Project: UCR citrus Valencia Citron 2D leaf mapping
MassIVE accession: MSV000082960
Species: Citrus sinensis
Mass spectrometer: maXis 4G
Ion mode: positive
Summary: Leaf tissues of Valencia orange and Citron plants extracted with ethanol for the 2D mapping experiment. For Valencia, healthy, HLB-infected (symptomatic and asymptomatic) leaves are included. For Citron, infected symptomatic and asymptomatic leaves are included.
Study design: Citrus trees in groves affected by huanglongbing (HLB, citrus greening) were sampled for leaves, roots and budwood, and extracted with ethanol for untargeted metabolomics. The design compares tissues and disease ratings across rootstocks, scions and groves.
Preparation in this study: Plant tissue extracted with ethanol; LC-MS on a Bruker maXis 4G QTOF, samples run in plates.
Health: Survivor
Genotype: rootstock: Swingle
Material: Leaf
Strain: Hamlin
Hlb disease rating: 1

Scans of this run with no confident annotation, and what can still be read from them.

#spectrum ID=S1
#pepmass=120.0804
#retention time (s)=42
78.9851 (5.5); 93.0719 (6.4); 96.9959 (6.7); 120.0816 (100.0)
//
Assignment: Ion formula probably C8H10N+. A better scan would help confirm this.

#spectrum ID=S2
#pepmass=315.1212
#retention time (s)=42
84.9597 (7.9); 135.0636 (6.9) = C5H11O4+; 145.0473 (8.7); 149.0594 (100.0) = C9H9O2+; 150.0625 (15.2); 175.0406 (14.4); 226.0327 (8.3); 264.9095 (8.3);
268.8960 (8.3); 300.2375 (10.1)
//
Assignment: Ion formula probably C18H19O5+. A better scan would help confirm this.
Chance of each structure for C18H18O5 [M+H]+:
  Diethylene glycol dibenzoate, O=C(OCCOCCOC(=O)c1ccccc1)c1ccccc1 15%
  not listed 85%

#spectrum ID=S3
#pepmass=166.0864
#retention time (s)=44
118.9411 (3.5); 120.0802 (98.6) = C8H10N+ phenylalanine immonium; 121.0761 (3.1); 125.9885 (2.6); 138.9964 (2.6); 143.9946 (2.0); 149.0649 (4.9); 166.0862 (100.0) = C9H12NO2+ (precursor)
//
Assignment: [M+H]+ of C9H11NO2, probably Phenylalanine, NC(Cc1ccccc1)C(=O)O. Likely class: Carboxylic acids and derivatives. A better scan would help confirm this.
Chance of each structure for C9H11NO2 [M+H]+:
  Phenylalanine, NC(Cc1ccccc1)C(=O)O 83%
  not listed 17%
